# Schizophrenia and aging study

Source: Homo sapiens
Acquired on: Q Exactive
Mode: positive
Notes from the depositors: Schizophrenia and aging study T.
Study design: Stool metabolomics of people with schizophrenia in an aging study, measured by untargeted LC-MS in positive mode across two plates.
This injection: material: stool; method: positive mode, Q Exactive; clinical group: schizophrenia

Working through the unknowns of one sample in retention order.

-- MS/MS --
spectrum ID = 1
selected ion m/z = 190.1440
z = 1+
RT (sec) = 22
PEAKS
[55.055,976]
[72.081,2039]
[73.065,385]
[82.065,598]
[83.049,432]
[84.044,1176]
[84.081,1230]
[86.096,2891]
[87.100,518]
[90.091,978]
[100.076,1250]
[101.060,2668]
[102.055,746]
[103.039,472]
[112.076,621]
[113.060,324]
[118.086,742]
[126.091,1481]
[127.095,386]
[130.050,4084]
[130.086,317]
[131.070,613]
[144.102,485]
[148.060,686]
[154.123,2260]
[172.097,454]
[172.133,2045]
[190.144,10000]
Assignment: Ion C9H20NO3+, likely [M+H]+ of C9H19NO3; structure open.
Peak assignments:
190.144 C9H20NO3+ (precursor)
172.133 C9H18NO2+ (loss of H2O)
154.123 C9H16NO+ (loss of 2 H2O)
144.102 C7H14NO2+ (loss of C2H6O)
131.070 C6H11O3+ (loss of C3H9N)
130.086 C6H12NO2+ (loss of C3H8O)
126.091 C7H12NO+ (loss of C2H8O2)
118.086 C5H12NO2+ (loss of C4H8O)
113.060 C6H9O2+ (loss of C3H11NO)
112.076 C6H10NO+ (loss of C3H10O2)
103.039 C4H7O3+ (loss of C5H13N)
102.055 C4H8NO2+ (loss of C5H12O)
101.060 C5H9O2+ (loss of C4H11NO)
100.076 C5H10NO+ (loss of C4H10O2)
90.091 C4H12NO+ (loss of C5H8O2)
86.096 C5H12N+ (loss of C4H8O3)
84.081 C5H10N+ (loss of C4H10O3)
84.044 C4H6NO+ (loss of C5H14O2)
83.049 C5H7O+ (loss of C4H13NO2)
82.065 C5H8N+ (loss of C4H12O3)
73.065 C4H9O+ (loss of C5H11NO2)
72.081 C4H10N+ (loss of C5H10O3)
55.055 C4H7+ (loss of C5H13NO3)
Candidates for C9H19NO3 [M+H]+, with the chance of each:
CC(O)C(C)NCCCCC(=O)O (in silico), p=0.08
5-(4-hydroxybutylamino)pentanoic acid, O=C(O)CCCCNCCCCO, p=0.07
not listed, p=0.85

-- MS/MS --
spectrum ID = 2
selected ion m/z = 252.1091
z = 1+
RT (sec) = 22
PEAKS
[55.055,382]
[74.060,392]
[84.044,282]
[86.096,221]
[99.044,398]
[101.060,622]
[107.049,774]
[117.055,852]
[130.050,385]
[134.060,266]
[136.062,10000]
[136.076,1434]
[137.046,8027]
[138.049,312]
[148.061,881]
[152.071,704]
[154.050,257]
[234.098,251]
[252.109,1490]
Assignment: Tentatively Deoxyadenosine, Nc1ncnc2c1ncn2C1CC(O)C(CO)O1 (C10H13N5O3, [M+H]+). Class: Purine nucleosides.
Peak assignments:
252.109 C10H14N5O3+ (precursor)
152.071 C8H10NO2+ (loss of C2H4N4O)
137.046 C5H5N4O+ (loss of C5H9NO2)
136.076 C8H10NO+ (loss of C2H4N4O2)
136.062 C5H6N5+ (loss of C5H8O3)
117.055 C5H9O3+ (loss of C5H5N5)
107.049 C7H7O+ (loss of C3H7N5O2)
101.060 C5H9O2+ (loss of C5H5N5O)
Candidates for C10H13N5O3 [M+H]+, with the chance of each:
Deoxyadenosine, Nc1ncnc2c1ncn2C1CC(O)C(CO)O1, p=0.62
not listed, p=0.38

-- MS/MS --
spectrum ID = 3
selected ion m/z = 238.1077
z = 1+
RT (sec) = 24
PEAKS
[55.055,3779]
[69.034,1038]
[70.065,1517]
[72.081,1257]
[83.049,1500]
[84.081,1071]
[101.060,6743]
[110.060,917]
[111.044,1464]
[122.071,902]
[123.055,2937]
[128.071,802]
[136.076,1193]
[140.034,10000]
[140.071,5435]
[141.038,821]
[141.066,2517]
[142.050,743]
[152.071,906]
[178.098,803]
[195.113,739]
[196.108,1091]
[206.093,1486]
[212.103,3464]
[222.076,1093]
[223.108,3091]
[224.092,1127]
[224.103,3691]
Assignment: Ion C12H16NO4+, likely [M+H]+ of C12H15NO4; structure open. A better scan would help confirm this.
Peak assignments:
224.092 C11H14NO4+ (loss of CH2)
222.076 C11H12NO4+ (loss of CH4)
152.071 C8H10NO2+ (loss of C4H6O2)
142.050 C6H8NO3+ (loss of C6H8O)
140.071 C7H10NO2+ (loss of C5H6O2)
140.034 C6H6NO3+ (loss of C6H10O)
136.076 C8H10NO+ (loss of C4H6O3)
128.071 C6H10NO2+ (loss of C6H6O2)
111.044 C6H7O2+ (loss of C6H9NO2)
110.060 C6H8NO+ (loss of C6H8O3)
101.060 C5H9O2+ (loss of C7H7NO2)
84.081 C5H10N+ (loss of C7H6O4)
83.049 C5H7O+ (loss of C7H9NO3)
72.081 C4H10N+ (loss of C8H6O4)
70.065 C4H8N+ (loss of C8H8O4)
69.034 C4H5O+ (loss of C8H11NO3)
55.055 C4H7+ (loss of C8H9NO4)

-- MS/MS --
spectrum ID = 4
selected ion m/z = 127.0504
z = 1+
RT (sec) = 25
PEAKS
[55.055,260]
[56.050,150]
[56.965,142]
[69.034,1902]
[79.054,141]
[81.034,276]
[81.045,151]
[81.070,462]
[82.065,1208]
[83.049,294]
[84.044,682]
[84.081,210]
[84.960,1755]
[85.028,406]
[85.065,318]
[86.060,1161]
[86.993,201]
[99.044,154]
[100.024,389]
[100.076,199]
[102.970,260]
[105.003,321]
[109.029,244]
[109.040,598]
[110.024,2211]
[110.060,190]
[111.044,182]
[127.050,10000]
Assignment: Tentatively Thymine, Cc1cnc(O)nc1O (C5H6N2O2, [M+H]+).

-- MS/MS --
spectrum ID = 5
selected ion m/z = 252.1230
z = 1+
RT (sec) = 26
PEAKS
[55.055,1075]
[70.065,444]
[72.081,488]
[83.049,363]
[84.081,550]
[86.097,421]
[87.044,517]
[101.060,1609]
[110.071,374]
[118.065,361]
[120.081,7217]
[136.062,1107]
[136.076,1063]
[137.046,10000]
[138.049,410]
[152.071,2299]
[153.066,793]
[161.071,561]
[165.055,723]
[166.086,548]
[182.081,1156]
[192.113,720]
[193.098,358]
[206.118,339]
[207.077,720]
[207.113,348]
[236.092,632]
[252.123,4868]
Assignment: Ion C13H18NO4+, likely [M+H]+ of C13H17NO4; structure open.
Peak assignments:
252.123 C13H18NO4+ (precursor)
236.092 C12H14NO4+ (loss of CH4)
182.081 C9H12NO3+ (loss of C4H6O)
166.086 C9H12NO2+ (loss of C4H6O2)
165.055 C9H9O3+ (loss of C4H9NO)
152.071 C8H10NO2+ (loss of C5H8O2)
136.076 C8H10NO+ (loss of C5H8O3)
120.081 C8H10N+ (loss of C5H8O4)
101.060 C5H9O2+ (loss of C8H9NO2)
87.044 C4H7O2+ (loss of C9H11NO2)
86.097 C5H12N+ (loss of C8H6O4)
84.081 C5H10N+ (loss of C8H8O4)
72.081 C4H10N+ (loss of C9H8O4)
70.065 C4H8N+ (loss of C9H10O4)
55.055 C4H7+ (loss of C9H11NO4)

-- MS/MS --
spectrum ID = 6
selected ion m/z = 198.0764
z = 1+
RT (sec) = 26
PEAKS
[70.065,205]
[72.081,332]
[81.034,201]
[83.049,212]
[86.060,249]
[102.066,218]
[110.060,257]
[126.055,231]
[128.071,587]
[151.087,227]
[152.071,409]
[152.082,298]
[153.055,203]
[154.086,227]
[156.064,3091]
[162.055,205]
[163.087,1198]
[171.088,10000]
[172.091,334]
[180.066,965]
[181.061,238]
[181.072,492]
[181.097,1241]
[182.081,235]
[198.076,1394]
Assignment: Ion formula probably C9H12NO4+. A better scan would help confirm this. Much of the strong signal is not assigned to this ion.

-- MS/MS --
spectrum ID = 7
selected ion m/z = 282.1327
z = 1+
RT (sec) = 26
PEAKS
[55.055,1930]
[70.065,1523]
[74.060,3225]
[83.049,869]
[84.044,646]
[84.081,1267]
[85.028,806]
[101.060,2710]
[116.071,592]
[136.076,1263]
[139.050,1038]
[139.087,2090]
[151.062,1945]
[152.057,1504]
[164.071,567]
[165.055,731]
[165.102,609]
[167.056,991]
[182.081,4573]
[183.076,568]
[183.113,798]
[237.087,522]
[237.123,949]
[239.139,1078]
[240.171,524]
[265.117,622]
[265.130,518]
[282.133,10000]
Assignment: Formula candidates: C14H20NO5+ (59% of fragment height). Neutral losses: C6H10O4 to 136.076. Fragments with one fitting formula: 167.056 C6H7N4O2+, 165.102 C9H13N2O+, 151.062 C6H7N4O+, 139.087 C7H11N2O+, 136.076 C8H10NO+, 116.071 C5H10NO2+, 101.060 C5H9O2+, 85.028 C4H5O2+, 84.081 C5H10N+, 84.044 C4H6NO+, 83.049 C5H7O+, 74.060 C3H8NO+, 70.065 C4H8N+, 55.055 C4H7+.

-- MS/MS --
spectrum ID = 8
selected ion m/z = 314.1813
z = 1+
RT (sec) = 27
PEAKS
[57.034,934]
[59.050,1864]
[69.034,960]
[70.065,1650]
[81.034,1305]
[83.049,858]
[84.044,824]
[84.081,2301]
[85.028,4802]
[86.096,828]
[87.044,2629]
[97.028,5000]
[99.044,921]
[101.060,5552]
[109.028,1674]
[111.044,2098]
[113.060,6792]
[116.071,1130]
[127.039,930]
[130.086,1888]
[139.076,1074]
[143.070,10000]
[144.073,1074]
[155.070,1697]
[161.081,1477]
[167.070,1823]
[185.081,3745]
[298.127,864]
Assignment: Ion formula probably C12H28NO8+.
Peak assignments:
185.081 C9H13O4+ (loss of C3H15NO4)
167.070 C9H11O3+ (loss of C3H17NO5)
161.081 C7H13O4+ (loss of C5H15NO4)
155.070 C8H11O3+ (loss of C4H17NO5)
143.070 C7H11O3+ (loss of C5H17NO5)
139.076 C8H11O2+ (loss of C4H17NO6)
127.039 C6H7O3+ (loss of C6H21NO5)
113.060 C6H9O2+
111.044 C6H7O2+
109.028 C6H5O2+
101.060 C5H9O2+
99.044 C5H7O2+
97.028 C5H5O2+
87.044 C4H7O2+
85.028 C4H5O2+
83.049 C5H7O+
81.034 C5H5O+
69.034 C4H5O+
59.050 C3H7O+
57.034 C3H5O+

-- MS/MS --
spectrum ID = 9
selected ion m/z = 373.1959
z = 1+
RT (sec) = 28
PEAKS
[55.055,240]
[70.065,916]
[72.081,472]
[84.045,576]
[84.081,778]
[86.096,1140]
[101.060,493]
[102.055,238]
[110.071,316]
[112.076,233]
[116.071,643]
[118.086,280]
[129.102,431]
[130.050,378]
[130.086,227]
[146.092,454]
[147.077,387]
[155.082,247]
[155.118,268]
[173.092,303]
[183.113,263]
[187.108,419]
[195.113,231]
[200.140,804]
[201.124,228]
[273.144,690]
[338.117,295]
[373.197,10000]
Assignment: Fragments with one fitting formula: 173.092 C7H13N2O3+, 155.118 C8H15N2O+, 155.082 C7H11N2O2+, 147.077 C5H11N2O3+, 146.092 C5H12N3O2+, 130.086 C6H12NO2+, 130.050 C5H8NO3+, 129.102 C6H13N2O+, 118.086 C5H12NO2+, 116.071 C5H10NO2+, 112.076 C6H10NO+, 110.071 C5H8N3+, 102.055 C4H8NO2+, 101.060 C5H9O2+, 86.096 C5H12N+, 84.081 C5H10N+, 84.045 C4H6NO+, 72.081 C4H10N+, 70.065 C4H8N+, 55.055 C4H7+.

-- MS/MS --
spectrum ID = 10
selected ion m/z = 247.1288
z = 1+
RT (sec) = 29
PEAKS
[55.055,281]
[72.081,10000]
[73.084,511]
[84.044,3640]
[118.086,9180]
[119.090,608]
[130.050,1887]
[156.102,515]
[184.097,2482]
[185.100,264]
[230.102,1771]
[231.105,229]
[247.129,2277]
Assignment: Likely gamma-glutamylvaline, CC(C)C(NC(=O)CCC(N)C(=O)O)C(=O)O (C10H18N2O5, [M+H]+). Class: Carboxylic acids and derivatives.
Peak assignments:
247.129 C10H19N2O5+ (precursor)
230.102 C10H16NO5+ (loss of NH3)
184.097 C9H14NO3+ (loss of CH5NO2)
156.102 C8H14NO2+ (loss of C2H5NO3)
130.050 C5H8NO3+ (loss of C5H11NO2)
118.086 C5H12NO2+ (loss of C5H7NO3)
84.044 C4H6NO+ (loss of C6H13NO4)
72.081 C4H10N+ valine immonium
Candidates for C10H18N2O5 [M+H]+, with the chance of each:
gamma-glutamylvaline, CC(C)C(NC(=O)CCC(N)C(=O)O)C(=O)O, p=0.71
2-amino-5-[[(1S)-1-carboxybutyl]amino]-5-oxopentanoic acid, CCCC(NC(=O)CCC(N)C(=O)O)C(=O)O, p=0.04
not listed, p=0.25

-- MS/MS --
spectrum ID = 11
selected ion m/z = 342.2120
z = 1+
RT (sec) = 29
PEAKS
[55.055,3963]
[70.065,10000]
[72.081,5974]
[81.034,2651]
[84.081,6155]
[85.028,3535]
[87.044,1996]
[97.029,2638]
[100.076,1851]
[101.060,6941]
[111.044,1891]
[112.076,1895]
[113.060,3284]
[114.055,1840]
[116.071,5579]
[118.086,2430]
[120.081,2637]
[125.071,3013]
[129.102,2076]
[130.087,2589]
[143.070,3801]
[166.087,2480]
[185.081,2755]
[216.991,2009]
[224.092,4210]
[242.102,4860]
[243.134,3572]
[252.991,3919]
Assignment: Formula candidates: C14H32NO8+ (71% of fragment height). If C14H32NO8+: peaks explained: 185.081 C9H13O4+, 166.087 C9H12NO2+, 143.070 C7H11O3+, 113.060 C6H9O2+, 111.044 C6H7O2+, 101.060 C5H9O2+, 97.029 C5H5O2+, 87.044 C4H7O2+, 85.028 C4H5O2+, 81.034 C5H5O+, 55.055 C4H7+.

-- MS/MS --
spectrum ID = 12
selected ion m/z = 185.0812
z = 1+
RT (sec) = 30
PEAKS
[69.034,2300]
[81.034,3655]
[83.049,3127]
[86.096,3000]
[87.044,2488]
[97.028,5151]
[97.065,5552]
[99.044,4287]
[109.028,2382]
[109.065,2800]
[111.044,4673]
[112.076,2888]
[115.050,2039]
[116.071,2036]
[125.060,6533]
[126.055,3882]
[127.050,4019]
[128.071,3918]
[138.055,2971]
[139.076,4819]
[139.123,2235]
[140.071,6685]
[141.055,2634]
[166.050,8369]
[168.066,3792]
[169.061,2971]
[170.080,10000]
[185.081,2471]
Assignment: Neutral losses: CH2O2 to 139.076, C2H4O2 to 125.060. Fragments with one fitting formula: 169.061 C7H9N2O3+, 141.055 C7H9O3+, 140.071 C7H10NO2+, 139.076 C8H11O2+, 138.055 C7H8NO2+, 128.071 C6H10NO2+, 127.050 C5H7N2O2+, 126.055 C6H8NO2+, 125.060 C7H9O2+, 116.071 C5H10NO2+, 115.050 C4H7N2O2+, 112.076 C6H10NO+, 111.044 C6H7O2+, 109.065 C7H9O+, 109.028 C6H5O2+, 99.044 C5H7O2+, 97.065 C6H9O+, 97.028 C5H5O2+, 87.044 C4H7O2+, 83.049 C5H7O+, 81.034 C5H5O+, 69.034 C4H5O+.

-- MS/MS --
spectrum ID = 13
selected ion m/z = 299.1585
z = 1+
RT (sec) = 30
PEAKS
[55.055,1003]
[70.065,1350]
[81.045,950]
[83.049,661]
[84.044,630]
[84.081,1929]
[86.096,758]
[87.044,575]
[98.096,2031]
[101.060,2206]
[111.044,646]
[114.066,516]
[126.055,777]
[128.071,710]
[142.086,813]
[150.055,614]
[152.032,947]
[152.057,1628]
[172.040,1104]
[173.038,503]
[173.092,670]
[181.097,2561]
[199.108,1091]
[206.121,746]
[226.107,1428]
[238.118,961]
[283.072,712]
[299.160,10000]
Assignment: Fragments with one fitting formula: 173.092 C7H13N2O3+, 142.086 C7H12NO2+, 128.071 C6H10NO2+, 126.055 C6H8NO2+, 114.066 C4H8N3O+, 111.044 C6H7O2+, 101.060 C5H9O2+, 98.096 C6H12N+, 87.044 C4H7O2+, 86.096 C5H12N+, 84.081 C5H10N+, 84.044 C4H6NO+, 83.049 C5H7O+, 81.045 C4H5N2+, 70.065 C4H8N+, 55.055 C4H7+.

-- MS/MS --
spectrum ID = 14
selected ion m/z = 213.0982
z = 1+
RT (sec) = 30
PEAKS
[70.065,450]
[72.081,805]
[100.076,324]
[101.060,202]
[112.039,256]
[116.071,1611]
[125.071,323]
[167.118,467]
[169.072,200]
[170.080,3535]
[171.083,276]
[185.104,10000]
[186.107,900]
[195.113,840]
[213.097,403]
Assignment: Tentatively CN(C=O)c1c(N)n(C)c(=O)n(C)c1=O (C8H12N4O3, [M+H]+).
Peak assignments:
213.097 C8H13N4O3+ (precursor)
185.104 C7H13N4O2+ (loss of CO)
170.080 C6H10N4O2+•
116.071 C5H10NO2+ (loss of C3H3N3O)
72.081 C4H10N+ (loss of C4H3N3O3)
70.065 C4H8N+ (loss of C4H5N3O3)
Candidates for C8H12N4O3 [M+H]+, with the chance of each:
CN(C=O)c1c(N)n(C)c(=O)n(C)c1=O, p=0.62
not listed, p=0.38

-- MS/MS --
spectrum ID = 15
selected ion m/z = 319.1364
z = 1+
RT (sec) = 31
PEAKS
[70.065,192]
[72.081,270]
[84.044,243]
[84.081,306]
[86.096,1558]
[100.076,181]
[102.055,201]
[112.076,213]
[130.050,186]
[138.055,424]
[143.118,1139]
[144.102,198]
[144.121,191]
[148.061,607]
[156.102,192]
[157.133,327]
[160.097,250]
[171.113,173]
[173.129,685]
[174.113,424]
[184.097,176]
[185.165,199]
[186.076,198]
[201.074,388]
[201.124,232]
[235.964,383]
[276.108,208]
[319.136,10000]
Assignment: Fragments with one fitting formula: 174.113 C8H16NO3+, 173.129 C8H17N2O2+, 171.113 C8H15N2O2+, 160.097 C7H14NO3+, 157.133 C8H17N2O+, 156.102 C8H14NO2+, 148.061 C5H10NO4+, 144.102 C7H14NO2+, 143.118 C7H15N2O+, 138.055 C7H8NO2+, 130.050 C5H8NO3+, 112.076 C6H10NO+, 102.055 C4H8NO2+, 100.076 C5H10NO+, 86.096 C5H12N+, 84.081 C5H10N+, 84.044 C4H6NO+, 72.081 C4H10N+, 70.065 C4H8N+.

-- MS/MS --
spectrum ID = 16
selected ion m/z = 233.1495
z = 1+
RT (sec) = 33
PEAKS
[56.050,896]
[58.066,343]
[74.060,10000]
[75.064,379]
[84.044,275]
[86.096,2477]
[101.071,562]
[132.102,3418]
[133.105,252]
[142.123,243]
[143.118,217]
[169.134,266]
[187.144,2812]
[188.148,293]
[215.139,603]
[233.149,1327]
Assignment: Ion C10H21N2O4+, likely [M+H]+ of C10H20N2O4; structure open.
Peak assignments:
233.149 C10H21N2O4+ (precursor)
215.139 C10H19N2O3+ (loss of H2O)
187.144 C9H19N2O2+ (loss of CH2O2)
132.102 C6H14NO2+ (loss of C4H7NO2)
101.071 C4H9N2O+ (loss of C6H12O3)
86.096 C5H12N+ (loss of C5H9NO4)
74.060 C3H8NO+ (loss of C7H13NO3)
56.050 C3H6N+ (loss of C7H15NO4)
Candidates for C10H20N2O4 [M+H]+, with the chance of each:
Threonylleucine, CC(C)CC(NC(=O)C(N)C(C)O)C(=O)O, p=0.30
Thr-Ile, CCC(C)C(NC(=O)C(N)C(C)O)C(=O)O, p=0.10
not listed, p=0.60

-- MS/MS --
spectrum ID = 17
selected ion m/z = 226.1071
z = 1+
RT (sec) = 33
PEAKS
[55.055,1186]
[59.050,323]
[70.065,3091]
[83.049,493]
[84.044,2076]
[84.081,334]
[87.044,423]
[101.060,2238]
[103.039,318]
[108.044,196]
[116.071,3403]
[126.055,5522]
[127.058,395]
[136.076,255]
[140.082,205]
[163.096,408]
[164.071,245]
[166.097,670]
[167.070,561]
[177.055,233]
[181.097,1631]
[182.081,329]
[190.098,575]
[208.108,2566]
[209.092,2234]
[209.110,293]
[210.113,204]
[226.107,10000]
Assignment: Ion C11H16NO4+, likely [M+H]+ of C11H15NO4; structure open. A better scan would help confirm this.
Peak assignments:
226.107 C11H16NO4+ (precursor)
182.081 C9H12NO3+ (loss of C2H4O)
177.055 C10H9O3+ (loss of CH7NO)
167.070 C9H11O3+ (loss of C2H5NO)
164.071 C9H10NO2+ (loss of C2H6O2)
136.076 C8H10NO+ (loss of C3H6O3)
126.055 C6H8NO2+ (loss of C5H8O2)
116.071 C5H10NO2+ (loss of C6H6O2)
103.039 C4H7O3+ (loss of C7H9NO)
101.060 C5H9O2+ (loss of C6H7NO2)
87.044 C4H7O2+ (loss of C7H9NO2)
84.081 C5H10N+ (loss of C6H6O4)
84.044 C4H6NO+ (loss of C7H10O3)
83.049 C5H7O+ (loss of C6H9NO3)
70.065 C4H8N+ (loss of C7H8O4)
59.050 C3H7O+ (loss of C8H9NO3)
55.055 C4H7+ (loss of C7H9NO4)

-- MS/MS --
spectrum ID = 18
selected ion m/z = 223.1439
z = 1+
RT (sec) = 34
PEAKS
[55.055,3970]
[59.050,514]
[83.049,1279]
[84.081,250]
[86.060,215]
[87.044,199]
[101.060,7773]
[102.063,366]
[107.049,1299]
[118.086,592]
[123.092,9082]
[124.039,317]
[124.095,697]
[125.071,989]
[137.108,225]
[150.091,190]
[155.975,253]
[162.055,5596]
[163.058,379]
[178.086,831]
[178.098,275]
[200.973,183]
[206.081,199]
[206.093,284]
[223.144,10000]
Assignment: Ion formula probably C12H19N2O2+.
Peak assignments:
223.144 C12H19N2O2+ (precursor)
178.086 C10H12NO2+ (loss of C2H7N)
125.071 C6H9N2O+ (loss of C6H10O)
123.092 C7H11N2+ (loss of C5H8O2)
118.086 C5H12NO2+ (loss of C7H7N)
107.049 C7H7O+ (loss of C5H12N2O)
101.060 C5H9O2+ (loss of C7H10N2)
83.049 C5H7O+ (loss of C7H12N2O)
59.050 C3H7O+ (loss of C9H12N2O)
55.055 C4H7+ (loss of C8H12N2O2)

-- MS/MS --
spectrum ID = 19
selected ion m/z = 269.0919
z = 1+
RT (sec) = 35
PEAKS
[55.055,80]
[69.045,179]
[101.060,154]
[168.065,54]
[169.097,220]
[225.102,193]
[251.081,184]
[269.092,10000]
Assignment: Neutral losses: H2O to 251.081, CO2 to 225.102. Fragments with one fitting formula: 101.060 C5H9O2+, 69.045 C3H5N2+, 55.055 C4H7+.
